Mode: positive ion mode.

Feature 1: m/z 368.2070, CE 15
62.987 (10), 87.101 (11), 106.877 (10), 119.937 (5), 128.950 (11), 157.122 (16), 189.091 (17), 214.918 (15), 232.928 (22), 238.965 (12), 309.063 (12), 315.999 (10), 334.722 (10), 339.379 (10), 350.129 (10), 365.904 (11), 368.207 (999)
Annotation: Ion formula C19H30NO6+; adduct and structure open. This scan alone may not settle the call.

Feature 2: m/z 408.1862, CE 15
169.122 (97, C10H17O2+), 179.107 (63, C11H15O2+), 197.117 (412, C11H17O3+), 215.128 (999, C11H19O4+), 367.069 (44), 380.066 (59)
Annotation: Likely formula C17H26O10 ([M+NH4]+, ion C17H30NO10+).

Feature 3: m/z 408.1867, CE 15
169.122 (81, C10H17O2+), 179.107 (40, C11H15O2+), 197.117 (431, C11H17O3+), 213.055 (44, C13H9O3+), 215.128 (999, C11H19O4+), 367.069 (52), 385.022 (45)
Annotation: Likely formula C17H26O10 ([M+NH4]+, ion C17H30NO10+).

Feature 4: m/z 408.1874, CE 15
151.112 (55, C10H15O+), 169.122 (117, C10H17O2+), 179.107 (49, C11H15O2+), 197.117 (479, C11H17O3+), 215.128 (999, C11H19O4+), 233.151 (47), 320.045 (42), 380.066 (51)
Annotation: Likely formula C17H26O10 ([M+NH4]+, ion C17H30NO10+).

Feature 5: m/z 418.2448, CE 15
305.186 (999, C17H25N2O3+), 418.245 (109, C21H32N5O4+ precursor)
Annotation: Tentative composition C21H32N5O4+. This scan alone may not settle the call.

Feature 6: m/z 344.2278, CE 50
55.054 (55, C4H7+), 60.081 (96), 67.054 (111, C5H7+), 79.054 (65, C6H7+), 81.070 (340, C6H9+), 84.960 (74), 85.029 (759, C4H5O2+), 87.044 (60, C4H7O2+), 89.060 (999, C4H9O2+), 95.085 (97, C7H11+), 107.085 (43, C8H11+), 119.086 (48, C9H11+), 123.117 (72, C9H15+), 137.132 (42, C10H17+), 144.102 (50)
Annotation: Tentatively heptaethylene glycol, OCCOCCOCCOCCOCCOCCOCCO (C14H30O8, [M+NH4]+). Class: Organooxygen compounds.
Candidates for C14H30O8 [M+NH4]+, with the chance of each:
- 61% heptaethylene glycol, OCCOCCOCCOCCOCCOCCOCCO
- 39% something else

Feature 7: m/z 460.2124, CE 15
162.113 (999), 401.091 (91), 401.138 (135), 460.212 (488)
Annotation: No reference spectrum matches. No confident formula. Mass differences fit C3H9N to 401.138. Small ions: 162.113 C7H16NO3+.

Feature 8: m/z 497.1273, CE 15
303.195 (43), 321.095 (999, C14H18NaO7+), 497.128 (535, C20H26NaO13+ precursor)
Annotation: Tentative composition C20H26NaO13+.

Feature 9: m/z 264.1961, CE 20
58.065 (999, C3H8N+), 84.960 (46), 218.121 (129), 246.116 (65), 247.101 (115), 264.195 (166, C16H26NO2+ precursor)
Annotation: Likely formula C16H25NO2 ([M+H]+, ion C16H26NO2+). This scan alone may not settle the call.

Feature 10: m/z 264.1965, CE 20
58.065 (999, C3H8N+), 241.111 (161), 264.196 (167, C16H26NO2+ precursor)
Annotation: [M+H]+ of C16H25NO2; a weak lead is Tramadol, COc1cccc(C2(O)CCCCC2CN(C)C)c1 or something close to it. This scan alone may not settle the call.
Candidates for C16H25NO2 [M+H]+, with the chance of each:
- 27% Tramadol, COc1cccc(C2(O)CCCCC2CN(C)C)c1
- 9% Desvenlafaxine, CN(C)CC(c1ccc(O)cc1)C1(O)CCCCC1
- 3% CC1CCCC(CN(C)C)C1(O)c1cccc(O)c1
- 61% something else

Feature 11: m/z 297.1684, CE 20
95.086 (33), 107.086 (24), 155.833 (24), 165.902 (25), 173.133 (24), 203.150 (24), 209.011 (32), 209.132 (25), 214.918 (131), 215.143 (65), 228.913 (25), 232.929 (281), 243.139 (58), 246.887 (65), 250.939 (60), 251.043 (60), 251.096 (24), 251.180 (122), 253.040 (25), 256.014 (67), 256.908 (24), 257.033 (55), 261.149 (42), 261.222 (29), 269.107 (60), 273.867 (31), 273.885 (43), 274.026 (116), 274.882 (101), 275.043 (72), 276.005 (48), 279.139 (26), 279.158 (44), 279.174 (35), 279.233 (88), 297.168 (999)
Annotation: Ion formula C14H26NaO5+; adduct and structure open. May be an in-source fragment.

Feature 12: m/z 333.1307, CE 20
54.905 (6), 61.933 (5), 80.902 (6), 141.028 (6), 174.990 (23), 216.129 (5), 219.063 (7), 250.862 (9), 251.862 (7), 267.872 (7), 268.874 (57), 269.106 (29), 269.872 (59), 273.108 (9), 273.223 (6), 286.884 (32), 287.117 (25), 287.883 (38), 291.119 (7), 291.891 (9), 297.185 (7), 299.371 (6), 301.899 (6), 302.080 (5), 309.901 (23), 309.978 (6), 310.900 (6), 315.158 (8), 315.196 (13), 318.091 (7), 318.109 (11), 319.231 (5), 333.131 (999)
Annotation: Tentative composition C16H22NaO6+. This scan alone may not settle the call.

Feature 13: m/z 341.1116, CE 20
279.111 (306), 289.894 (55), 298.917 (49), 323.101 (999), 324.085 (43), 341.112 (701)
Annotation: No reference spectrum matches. Ranked ion formulas (unconfirmed): C12H22ClN2O7+, score 0.13. Mass differences fit H2O to 323.101.

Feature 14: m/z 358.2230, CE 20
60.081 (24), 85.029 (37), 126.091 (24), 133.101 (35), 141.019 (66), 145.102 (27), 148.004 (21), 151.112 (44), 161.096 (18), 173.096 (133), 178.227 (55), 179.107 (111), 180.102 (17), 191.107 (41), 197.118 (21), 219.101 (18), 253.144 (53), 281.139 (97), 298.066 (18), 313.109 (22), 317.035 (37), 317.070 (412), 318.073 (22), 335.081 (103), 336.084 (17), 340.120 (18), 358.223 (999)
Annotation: Tentative composition C18H32NO6+. This scan alone may not settle the call.

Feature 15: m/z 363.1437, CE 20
159.117 (999, C12H15+), 363.146 (74, C19H23O7+ precursor)
Annotation: Ion formula C19H23O7+; adduct and structure open. This scan alone may not settle the call.

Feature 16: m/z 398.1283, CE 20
84.081 (50, C5H10N+), 102.091 (113, C5H12NO+), 221.115 (63), 222.118 (76), 266.107 (88, C10H20NO5S+), 297.042 (41), 300.159 (54), 318.170 (999, C18H24NO4+ (SO3 lost)), 356.991 (67), 398.126 (215, C18H24NO7S+ precursor)
Annotation: Tentative composition C18H24NO7S+. This scan alone may not settle the call.

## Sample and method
Study organism: Homo sapiens
Dataset: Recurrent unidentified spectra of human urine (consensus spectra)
